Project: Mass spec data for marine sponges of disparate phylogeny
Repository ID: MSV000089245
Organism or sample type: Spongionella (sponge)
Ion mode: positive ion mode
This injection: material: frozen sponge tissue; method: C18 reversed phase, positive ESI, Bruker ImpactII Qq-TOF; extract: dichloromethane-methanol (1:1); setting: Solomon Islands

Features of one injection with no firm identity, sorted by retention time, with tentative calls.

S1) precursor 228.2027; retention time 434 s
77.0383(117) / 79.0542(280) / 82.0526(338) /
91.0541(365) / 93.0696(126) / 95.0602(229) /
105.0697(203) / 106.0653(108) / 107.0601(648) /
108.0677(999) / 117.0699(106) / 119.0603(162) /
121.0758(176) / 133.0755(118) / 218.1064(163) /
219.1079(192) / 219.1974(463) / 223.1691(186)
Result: No annotation.

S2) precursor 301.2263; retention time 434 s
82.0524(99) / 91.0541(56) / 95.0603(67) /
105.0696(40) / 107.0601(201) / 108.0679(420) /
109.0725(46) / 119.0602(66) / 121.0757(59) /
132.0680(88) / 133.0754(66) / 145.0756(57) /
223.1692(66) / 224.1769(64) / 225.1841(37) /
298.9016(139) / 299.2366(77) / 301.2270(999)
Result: Fragments with one fitting formula: 107.0601 C6H7N2+, 105.0696 C8H9+, 95.0603 C5H7N2+, 91.0541 C7H7+.

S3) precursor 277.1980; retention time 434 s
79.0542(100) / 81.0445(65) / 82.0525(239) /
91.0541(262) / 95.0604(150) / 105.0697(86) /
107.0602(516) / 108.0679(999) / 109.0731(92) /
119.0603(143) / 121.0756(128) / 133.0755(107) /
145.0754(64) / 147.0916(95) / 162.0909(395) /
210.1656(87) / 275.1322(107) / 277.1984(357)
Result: Fragments with one fitting formula: 105.0697 C8H9+, 95.0604 C5H7N2+, 91.0541 C7H7+, 81.0445 C4H5N2+, 79.0542 C6H7+. Possible markers: 91.0541 (benzyl or tropylium).

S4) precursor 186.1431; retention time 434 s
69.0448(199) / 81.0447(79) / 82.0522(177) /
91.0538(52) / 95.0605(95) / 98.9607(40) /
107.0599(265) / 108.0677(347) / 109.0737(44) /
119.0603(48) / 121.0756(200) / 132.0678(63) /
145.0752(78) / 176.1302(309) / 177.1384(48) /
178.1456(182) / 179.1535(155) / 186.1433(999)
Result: No confident match or formula.

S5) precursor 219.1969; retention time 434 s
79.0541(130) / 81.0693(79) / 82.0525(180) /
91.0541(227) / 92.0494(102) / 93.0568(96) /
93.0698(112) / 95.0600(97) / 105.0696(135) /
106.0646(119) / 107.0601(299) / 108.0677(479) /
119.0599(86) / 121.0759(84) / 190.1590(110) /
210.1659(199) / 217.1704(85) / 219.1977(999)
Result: No confident match or formula.

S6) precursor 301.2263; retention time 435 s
82.0526(69) / 91.0541(43) = C7H7+ / 95.0603(49) = C5H7N2+ /
107.0604(143) = C6H7N2+ / 108.0679(295) / 109.0728(29) /
119.0604(47) = C7H7N2+ / 121.0756(48) / 132.0681(79) /
133.0755(56) / 145.0758(49) / 223.1696(41) /
224.1768(38) / 225.1841(28) / 298.9013(79) /
299.1689(41) / 299.2366(52) / 301.2272(999) = precursor
Result: Ion formula probably C19H29N2O+. A better scan would help confirm this. Estimated probability 0.68.

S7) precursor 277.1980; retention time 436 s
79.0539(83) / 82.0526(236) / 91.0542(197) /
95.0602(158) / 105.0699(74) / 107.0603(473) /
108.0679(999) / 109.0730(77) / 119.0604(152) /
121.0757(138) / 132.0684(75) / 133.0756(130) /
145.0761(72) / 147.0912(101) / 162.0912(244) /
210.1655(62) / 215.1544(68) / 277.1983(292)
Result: Fragments with one fitting formula: 105.0699 C8H9+, 95.0602 C5H7N2+, 91.0542 C7H7+, 79.0539 C6H7+. Possible markers: 91.0542 (benzyl or tropylium).

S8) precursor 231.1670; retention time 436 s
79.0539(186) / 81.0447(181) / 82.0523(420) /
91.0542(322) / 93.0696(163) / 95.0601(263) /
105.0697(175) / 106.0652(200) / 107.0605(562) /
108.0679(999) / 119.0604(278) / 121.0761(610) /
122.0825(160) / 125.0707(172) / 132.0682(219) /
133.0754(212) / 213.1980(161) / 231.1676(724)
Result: No confident match or formula.

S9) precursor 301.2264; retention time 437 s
79.0544(23) = C6H7+ / 82.0527(60) / 91.0543(34) = C7H7+ /
95.0603(35) = C5H7N2+ / 107.0604(114) = C6H7N2+ / 108.0681(231) /
109.0735(22) / 119.0604(37) = C7H7N2+ / 121.0762(34) /
132.0684(83) / 133.0756(47) / 145.0761(47) /
223.1700(22) / 224.1770(24) / 298.9021(43) /
299.1689(29) / 299.2374(31) / 301.2276(999) = precursor
Result: Ion formula probably C19H29N2O+. A better scan would help confirm this. Estimated probability 0.50.

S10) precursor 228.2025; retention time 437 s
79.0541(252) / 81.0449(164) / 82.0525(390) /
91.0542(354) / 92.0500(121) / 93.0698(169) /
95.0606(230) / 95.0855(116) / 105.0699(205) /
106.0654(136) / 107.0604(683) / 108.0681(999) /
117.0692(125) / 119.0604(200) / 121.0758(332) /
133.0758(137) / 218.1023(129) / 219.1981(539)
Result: No annotation.

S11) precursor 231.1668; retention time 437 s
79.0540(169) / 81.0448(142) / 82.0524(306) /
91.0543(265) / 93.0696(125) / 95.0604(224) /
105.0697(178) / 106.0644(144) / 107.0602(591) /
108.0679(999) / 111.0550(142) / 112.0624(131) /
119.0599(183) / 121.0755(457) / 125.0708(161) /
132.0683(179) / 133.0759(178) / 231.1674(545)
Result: No confident match or formula.

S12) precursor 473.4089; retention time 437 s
79.0541(82) = C6H7+ / 82.0525(127) / 91.0542(115) = C7H7+ /
95.0603(82) = C5H7N2+ / 105.0700(97) = C8H9+ / 107.0604(222) = C6H7N2+ /
108.0680(589) / 109.0739(67) / 119.0608(115) = C7H7N2+ /
121.0756(104) / 122.0833(62) / 133.0753(88) /
135.0914(63) / 147.0908(83) / 161.1068(67) /
174.1144(68) / 471.3473(230) / 473.4100(999) = precursor
Result: Ion C30H53N2O2+, likely [M+H]+ of C30H52N2O2; structure open. Estimated probability 0.71.
Candidates for C30H52N2O2 [M+H]+, with the chance of each: Leucettamol A, CC(N)C(O)CC=CCC=CCC=CCC=CCC=CCC=CCCCCCCC(O)C(C)N: 0.35 | none of these: 0.65

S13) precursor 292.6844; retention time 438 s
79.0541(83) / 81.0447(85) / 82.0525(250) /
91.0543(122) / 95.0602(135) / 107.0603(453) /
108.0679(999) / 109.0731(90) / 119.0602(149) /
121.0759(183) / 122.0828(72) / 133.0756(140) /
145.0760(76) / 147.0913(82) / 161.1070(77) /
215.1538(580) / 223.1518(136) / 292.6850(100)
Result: Fragments with one fitting formula: 91.0543 C7H7+, 81.0447 C4H5N2+, 79.0541 C6H7+.

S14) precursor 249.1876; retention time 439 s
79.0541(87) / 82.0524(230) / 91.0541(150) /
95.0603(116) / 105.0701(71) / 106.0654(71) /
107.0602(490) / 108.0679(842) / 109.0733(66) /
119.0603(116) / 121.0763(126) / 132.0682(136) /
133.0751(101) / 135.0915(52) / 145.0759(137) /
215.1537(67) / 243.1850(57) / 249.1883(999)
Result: Unknown.

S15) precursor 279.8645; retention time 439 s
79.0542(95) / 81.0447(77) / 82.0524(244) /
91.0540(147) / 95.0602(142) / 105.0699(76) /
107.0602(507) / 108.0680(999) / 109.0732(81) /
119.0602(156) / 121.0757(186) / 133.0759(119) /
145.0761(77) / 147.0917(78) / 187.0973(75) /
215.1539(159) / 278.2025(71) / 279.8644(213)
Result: Fragments with one fitting formula: 79.0542 C6H7+.
